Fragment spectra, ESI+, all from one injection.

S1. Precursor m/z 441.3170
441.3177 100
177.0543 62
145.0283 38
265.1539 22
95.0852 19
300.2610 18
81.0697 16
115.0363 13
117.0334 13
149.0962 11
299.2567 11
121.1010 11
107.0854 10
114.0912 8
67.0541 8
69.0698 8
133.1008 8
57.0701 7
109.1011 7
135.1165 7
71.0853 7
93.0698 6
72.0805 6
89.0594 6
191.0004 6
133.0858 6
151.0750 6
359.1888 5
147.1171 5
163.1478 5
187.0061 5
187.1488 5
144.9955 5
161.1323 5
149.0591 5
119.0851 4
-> Small ions: 163.1478 C12H19+, 161.1323 C12H17+, 149.0962 C10H13O+, 147.1171 C11H15+, 135.1165 C10H15+, 133.1008 C10H13+, 133.0858 C6H13O3+, 121.1010 C9H13+, 119.0851 C9H11+, 114.0912 C6H12NO+, 109.1011 C8H13+, 107.0854 C8H11+, 95.0852 C7H11+, 93.0698 C7H9+, 89.0594 C4H9O2+, 81.0697 C6H9+, 72.0805 C4H10N+, 71.0853 C5H11+, 69.0698 C5H9+, 67.0541 C5H7+, 57.0701 C4H9+. Retention time: 7.6 min.

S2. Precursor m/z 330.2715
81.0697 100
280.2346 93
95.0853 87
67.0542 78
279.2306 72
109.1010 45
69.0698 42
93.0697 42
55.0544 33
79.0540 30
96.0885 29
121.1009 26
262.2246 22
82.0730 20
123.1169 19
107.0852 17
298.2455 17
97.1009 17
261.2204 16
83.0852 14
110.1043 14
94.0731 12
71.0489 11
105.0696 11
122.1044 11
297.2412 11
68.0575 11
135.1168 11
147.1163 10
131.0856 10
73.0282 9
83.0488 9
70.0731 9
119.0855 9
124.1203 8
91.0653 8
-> Neutral losses: CH4O to 298.2455. Small ions: 123.1169 C9H15+, 121.1009 C9H13+, 119.0855 C9H11+, 109.1010 C8H13+, 107.0852 C8H11+, 105.0696 C8H9+, 97.1009 C7H13+, 95.0853 C7H11+, 93.0697 C7H9+, 83.0852 C6H11+, 83.0488 C5H7O+, 81.0697 C6H9+, 79.0540 C6H7+, 73.0282 C3H5O2+, 71.0489 C4H7O+, 69.0698 C5H9+, 67.0542 C5H7+, 55.0544 C4H7+. Retention time: 7.6 min.

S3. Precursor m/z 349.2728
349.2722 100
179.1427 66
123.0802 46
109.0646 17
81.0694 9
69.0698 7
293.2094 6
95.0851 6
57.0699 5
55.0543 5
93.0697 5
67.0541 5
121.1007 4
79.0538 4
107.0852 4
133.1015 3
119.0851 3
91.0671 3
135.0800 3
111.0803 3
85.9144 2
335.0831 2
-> [M+H]+ of C22H36O3; a weak lead is 12,15-Epoxy-13,14-dimethyleicosa-10,12,14-trienoic acid, CCCCCc1oc(C=CCCCCCCCCC(=O)O)c(C)c1C or something close to it. Class: Fatty Acyls. Retention time: 7.6 min.
Candidates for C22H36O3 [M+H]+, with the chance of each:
12,15-Epoxy-13,14-dimethyleicosa-10,12,14-trienoic acid, CCCCCc1oc(C=CCCCCCCCCC(=O)O)c(C)c1C (0.55)
not listed (0.45)
Peak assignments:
55.0543 C4H7+
57.0699 C4H9+
67.0541 C5H7+
69.0698 C5H9+
79.0538 C6H7+
81.0694 C6H9+
93.0697 C7H9+
95.0851 C7H11+
107.0852 C8H11+
109.0646 C7H9O+
119.0851 C9H11+
121.1007 C9H13+
123.0802 C8H11O+
133.1015 C10H13+
179.1427 C12H19O+
349.2722 C22H37O3+ precursor

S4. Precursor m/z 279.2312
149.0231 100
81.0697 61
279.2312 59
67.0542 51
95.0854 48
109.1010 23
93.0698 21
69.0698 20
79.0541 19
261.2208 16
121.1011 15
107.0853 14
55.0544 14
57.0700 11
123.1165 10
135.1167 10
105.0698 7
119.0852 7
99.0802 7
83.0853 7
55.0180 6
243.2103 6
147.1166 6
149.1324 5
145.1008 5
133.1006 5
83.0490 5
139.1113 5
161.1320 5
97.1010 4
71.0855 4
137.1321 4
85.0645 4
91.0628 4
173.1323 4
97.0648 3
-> The ion is C18H31O2+. Class: Fatty Acyls. Retention time: 7.4 min.
Peak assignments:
55.0180 C3H3O+
55.0544 C4H7+
57.0700 C4H9+
67.0542 C5H7+
69.0698 C5H9+
71.0855 C5H11+
79.0541 C6H7+
81.0697 C6H9+
83.0490 C5H7O+
83.0853 C6H11+
93.0698 C7H9+
95.0854 C7H11+
97.1010 C7H13+
99.0802 C6H11O+
105.0698 C8H9+
107.0853 C8H11+
109.1010 C8H13+
119.0852 C9H11+
121.1011 C9H13+
123.1165 C9H15+
133.1006 C10H13+
135.1167 C10H15+
137.1321 C10H17+
139.1113 C9H15O+
145.1008 C11H13+
147.1166 C11H15+
149.1324 C11H17+
161.1320 C12H17+
243.2103 C18H27+ loss of 2 H2O
261.2208 C18H29O+ loss of H2O
279.2312 C18H31O2+ precursor

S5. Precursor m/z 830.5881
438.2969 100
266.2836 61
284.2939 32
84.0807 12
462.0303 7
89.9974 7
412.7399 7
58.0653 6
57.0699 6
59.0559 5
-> Small ions: 84.0807 C5H10N+, 58.0653 C3H8N+, 57.0699 C4H9+. Retention time: 7.4 min.

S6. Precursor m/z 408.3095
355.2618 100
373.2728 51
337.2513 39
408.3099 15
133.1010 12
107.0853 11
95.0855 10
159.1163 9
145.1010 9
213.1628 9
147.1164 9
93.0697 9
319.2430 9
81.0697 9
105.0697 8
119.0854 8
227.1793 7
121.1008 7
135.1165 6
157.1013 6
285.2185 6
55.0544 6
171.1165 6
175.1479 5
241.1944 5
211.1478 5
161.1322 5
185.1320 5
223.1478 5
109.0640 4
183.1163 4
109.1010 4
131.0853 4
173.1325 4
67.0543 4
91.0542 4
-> [M+NH4]+ of C24H38O4; a weak lead is 7alpha-hydroxy-3-oxo-5beta-cholan-24-oate, CC(CCC(=O)O)C1CCC2C3C(O)CC4CC(=O)CCC4(C)C3CCC12C or something close to it. Retention time: 7.4 min.
Candidates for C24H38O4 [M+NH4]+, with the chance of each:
Apocholic acid, CC(CCC(=O)O)C1CCC2=C3CCC4CC(O)CCC4(C)C3CC(O)C21C (0.30)
7alpha-hydroxy-3-oxo-5beta-cholan-24-oate, CC(CCC(=O)O)C1CCC2C3C(O)CC4CC(=O)CCC4(C)C3CCC12C (0.12)
not listed (0.58)
Peak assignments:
55.0544 C4H7+
81.0697 C6H9+
93.0697 C7H9+
95.0855 C7H11+
105.0697 C8H9+
107.0853 C8H11+
109.0640 C7H9O+
109.1010 C8H13+
119.0854 C9H11+
121.1008 C9H13+
131.0853 C10H11+
133.1010 C10H13+
135.1165 C10H15+
145.1010 C11H13+
147.1164 C11H15+
157.1013 C12H13+
159.1163 C12H15+
161.1322 C12H17+
171.1165 C13H15+
175.1479 C13H19+
183.1163 C14H15+
185.1320 C14H17+
211.1478 C16H19+
213.1628 C16H21+
223.1478 C17H19+
337.2513 C24H33O+ loss of H9NO3
355.2618 C24H35O2+ loss of 2 H2O + NH3
373.2728 C24H37O3+ loss of H2O + NH3
408.3099 C24H42NO4+ precursor

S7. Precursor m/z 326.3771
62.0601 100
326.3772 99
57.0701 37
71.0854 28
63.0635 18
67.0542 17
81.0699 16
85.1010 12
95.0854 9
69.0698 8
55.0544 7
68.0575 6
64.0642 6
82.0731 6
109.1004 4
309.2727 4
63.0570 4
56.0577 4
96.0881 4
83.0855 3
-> The ion is C22H48N+. A better scan would help confirm this. Retention time: 7.7 min.

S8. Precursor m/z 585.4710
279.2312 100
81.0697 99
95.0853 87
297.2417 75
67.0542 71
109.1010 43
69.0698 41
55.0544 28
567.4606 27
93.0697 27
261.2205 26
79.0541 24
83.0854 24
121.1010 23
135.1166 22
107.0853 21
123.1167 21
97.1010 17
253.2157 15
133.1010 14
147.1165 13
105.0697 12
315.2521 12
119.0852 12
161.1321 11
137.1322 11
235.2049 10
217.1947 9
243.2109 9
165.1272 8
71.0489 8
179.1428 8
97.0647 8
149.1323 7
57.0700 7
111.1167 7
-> Best ion formula, uncertain: C34H65O7+. Retention time: 7.5 min.
Peak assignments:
55.0544 C4H7+
57.0700 C4H9+
67.0542 C5H7+
69.0698 C5H9+
71.0489 C4H7O+
79.0541 C6H7+
81.0697 C6H9+
83.0854 C6H11+
93.0697 C7H9+
95.0853 C7H11+
97.0647 C6H9O+
97.1010 C7H13+
105.0697 C8H9+
107.0853 C8H11+
109.1010 C8H13+
111.1167 C8H15+
119.0852 C9H11+
121.1010 C9H13+
123.1167 C9H15+
133.1010 C10H13+
135.1166 C10H15+
137.1322 C10H17+
147.1165 C11H15+
149.1323 C11H17+
161.1321 C12H17+
165.1272 C11H17O+
179.1428 C12H19O+
217.1947 C16H25+
235.2049 C16H27O+
243.2109 C18H27+
253.2157 C16H29O2+
261.2205 C18H29O+
279.2312 C18H31O2+
297.2417 C18H33O3+
315.2521 C18H35O4+
567.4606 C34H63O6+ loss of H2O

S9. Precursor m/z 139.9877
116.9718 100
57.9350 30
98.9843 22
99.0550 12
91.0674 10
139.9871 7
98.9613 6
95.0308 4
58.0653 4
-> Reads as inorganic or metal-containing ion. A better scan would help confirm this. Retention time: 7.5 min.

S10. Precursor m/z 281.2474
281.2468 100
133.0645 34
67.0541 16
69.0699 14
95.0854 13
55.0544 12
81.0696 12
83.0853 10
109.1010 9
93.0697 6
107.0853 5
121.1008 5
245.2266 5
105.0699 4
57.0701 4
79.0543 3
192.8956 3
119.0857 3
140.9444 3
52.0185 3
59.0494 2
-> The ion is C18H33O2+. Retention time: 7.4 min.
Peak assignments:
55.0544 C4H7+
57.0701 C4H9+
59.0494 C3H7O+
67.0541 C5H7+
69.0699 C5H9+
79.0543 C6H7+
81.0696 C6H9+
83.0853 C6H11+
93.0697 C7H9+
95.0854 C7H11+
105.0699 C8H9+
107.0853 C8H11+
109.1010 C8H13+
119.0857 C9H11+
121.1008 C9H13+
245.2266 C18H29+ loss of 2 H2O
281.2468 C18H33O2+ precursor

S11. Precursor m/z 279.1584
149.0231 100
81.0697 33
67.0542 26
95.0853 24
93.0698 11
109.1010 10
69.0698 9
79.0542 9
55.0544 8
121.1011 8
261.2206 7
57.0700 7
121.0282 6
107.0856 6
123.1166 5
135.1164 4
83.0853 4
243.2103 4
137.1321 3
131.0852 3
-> [M+H]+ of C16H22O4; a weak lead is Dibutyl phthalate, CCCCOC(=O)c1ccccc1C(=O)OCCCC or something close to it. Retention time: 7.4 min.
Candidates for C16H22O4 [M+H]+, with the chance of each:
Dibutyl phthalate, CCCCOC(=O)c1ccccc1C(=O)OCCCC (0.66)
Diisobutyl phthalate, CC(C)COC(=O)c1ccccc1C(=O)OCC(C)C (0.06)
not listed (0.28)
Peak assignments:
55.0544 C4H7+
57.0700 C4H9+
67.0542 C5H7+
69.0698 C5H9+
79.0542 C6H7+
81.0697 C6H9+
93.0698 C7H9+
95.0853 C7H11+
107.0856 C8H11+
109.1010 C8H13+
121.0282 C7H5O2+
121.1011 C9H13+
123.1166 C9H15+
135.1164 C10H15+
149.0231 C8H5O3+

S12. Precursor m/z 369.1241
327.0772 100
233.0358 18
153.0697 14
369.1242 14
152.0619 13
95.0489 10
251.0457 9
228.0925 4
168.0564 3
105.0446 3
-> [M+H]+ of C21H21O4P; a weak lead is diphenyl (4-propan-2-ylphenyl) phosphate, CC(C)c1ccc(OP(=O)(Oc2ccccc2)Oc2ccccc2)cc1 or something close to it. Class: Organic phosphoric acids and derivatives. Retention time: 7.6 min.
Candidates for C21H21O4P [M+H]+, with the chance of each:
2-Isopropylphenyl diphenyl phosphate, CC(C)c1ccccc1OP(=O)(Oc1ccccc1)Oc1ccccc1 (0.30)
diphenyl (4-propan-2-ylphenyl) phosphate, CC(C)c1ccc(OP(=O)(Oc2ccccc2)Oc2ccccc2)cc1 (0.19)
diphenyl (3-propan-2-ylphenyl) phosphate, CC(C)c1cccc(OP(=O)(Oc2ccccc2)Oc2ccccc2)c1 (0.03)
not listed (0.48)
Peak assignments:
95.0489 C6H7O+
152.0619 C12H8+•
153.0697 C12H9+
233.0358 C12H10O3P+
251.0457 C12H12O4P+
327.0772 C18H16O4P+ loss of C3H6
369.1242 C21H22O4P+ precursor

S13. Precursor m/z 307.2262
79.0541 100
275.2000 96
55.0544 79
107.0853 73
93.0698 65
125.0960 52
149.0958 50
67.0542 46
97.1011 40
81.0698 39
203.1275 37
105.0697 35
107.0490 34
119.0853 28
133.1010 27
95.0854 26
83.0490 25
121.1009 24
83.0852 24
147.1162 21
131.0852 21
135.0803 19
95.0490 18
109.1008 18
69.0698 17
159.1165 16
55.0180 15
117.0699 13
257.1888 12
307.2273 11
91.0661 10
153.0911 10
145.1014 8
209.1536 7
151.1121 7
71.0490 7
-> A weak lead: FA 18:4;O methyl ester, C19H30O3, [M+H]+. Retention time: 7.7 min.
Peak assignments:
55.0180 C3H3O+
55.0544 C4H7+
67.0542 C5H7+
69.0698 C5H9+
71.0490 C4H7O+
79.0541 C6H7+
81.0698 C6H9+
83.0490 C5H7O+
83.0852 C6H11+
93.0698 C7H9+
95.0490 C6H7O+
95.0854 C7H11+
97.1011 C7H13+
105.0697 C8H9+
107.0490 C7H7O+
107.0853 C8H11+
109.1008 C8H13+
117.0699 C9H9+
119.0853 C9H11+
121.1009 C9H13+
125.0960 C8H13O+
131.0852 C10H11+
133.1010 C10H13+
135.0803 C9H11O+
145.1014 C11H13+
147.1162 C11H15+
149.0958 C10H13O+
151.1121 C10H15O+
153.0911 C9H13O2+
159.1165 C12H15+
209.1536 C13H21O2+ loss of C6H10O
257.1888 C18H25O+ loss of CH6O2
275.2000 C18H27O2+ loss of CH4O
307.2273 C19H31O3+ precursor

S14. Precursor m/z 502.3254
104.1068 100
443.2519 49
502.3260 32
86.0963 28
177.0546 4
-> Ion C24H50NNaO6P+, likely [M+Na]+ of C24H50NO6P; structure open. Class: Glycerophospholipids. Retention time: 7.4 min.
Peak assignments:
86.0963 C5H12N+
104.1068 C5H14NO+
177.0546 C10H9O3+
443.2519 C21H41NaO6P+ loss of C3H9N
502.3260 C24H50NNaO6P+ precursor

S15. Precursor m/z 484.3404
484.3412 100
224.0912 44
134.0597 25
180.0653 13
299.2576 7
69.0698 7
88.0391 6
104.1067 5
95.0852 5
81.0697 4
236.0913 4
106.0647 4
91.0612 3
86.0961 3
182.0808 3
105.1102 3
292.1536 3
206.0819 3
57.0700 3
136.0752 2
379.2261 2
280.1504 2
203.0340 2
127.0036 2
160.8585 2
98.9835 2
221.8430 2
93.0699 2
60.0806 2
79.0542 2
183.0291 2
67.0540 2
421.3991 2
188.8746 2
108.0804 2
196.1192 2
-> Candidate ion formulas, none certain: C30H46NO4+ (score 0.75, explains 87%). If C30H46NO4+: peaks explained: 299.2576 C18H35O3+, 292.1536 C16H22NO4+, 236.0913 C12H14NO4+, 224.0912 C11H14NO4+, 203.0340 C11H7O4+, 182.0808 C9H12NO3+, 180.0653 C9H10NO3+, 136.0752 C8H10NO+, 134.0597 C8H8NO+, 106.0647 C7H8N+, 104.1067 C5H14NO+, 95.0852 C7H11+, 88.0391 C3H6NO2+, 86.0961 C5H12N+, 81.0697 C6H9+, 69.0698 C5H9+, 57.0700 C4H9+. Retention time: 7.4 min.

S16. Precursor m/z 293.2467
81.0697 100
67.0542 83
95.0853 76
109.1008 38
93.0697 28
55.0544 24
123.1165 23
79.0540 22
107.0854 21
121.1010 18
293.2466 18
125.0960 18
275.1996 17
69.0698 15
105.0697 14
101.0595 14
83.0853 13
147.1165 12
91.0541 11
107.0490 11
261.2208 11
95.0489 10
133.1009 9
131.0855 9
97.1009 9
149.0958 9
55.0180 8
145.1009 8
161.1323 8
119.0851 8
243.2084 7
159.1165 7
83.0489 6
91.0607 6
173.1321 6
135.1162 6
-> A weak lead: FA 18:3 methyl ester, C19H32O2, [M+H]+. Retention time: 7.7 min.
Peak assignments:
55.0180 C3H3O+
55.0544 C4H7+
67.0542 C5H7+
69.0698 C5H9+
79.0540 C6H7+
81.0697 C6H9+
83.0489 C5H7O+
83.0853 C6H11+
91.0541 C7H7+
93.0697 C7H9+
95.0489 C6H7O+
95.0853 C7H11+
97.1009 C7H13+
101.0595 C5H9O2+
105.0697 C8H9+
107.0490 C7H7O+
107.0854 C8H11+
109.1008 C8H13+
119.0851 C9H11+
121.1010 C9H13+
123.1165 C9H15+
125.0960 C8H13O+
131.0855 C10H11+
133.1009 C10H13+
135.1162 C10H15+
145.1009 C11H13+
147.1165 C11H15+
149.0958 C10H13O+
159.1165 C12H15+
161.1323 C12H17+
261.2208 C18H29O+ loss of CH4O
293.2466 C19H33O2+ precursor

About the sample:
Organism or sample type: Mus musculus
Instrument: Q Exactive
Genotype: heterozygous Baat knockout
Material: feces
Extract: 70% methanol
Dataset: BAAT knockout mouse metabolome
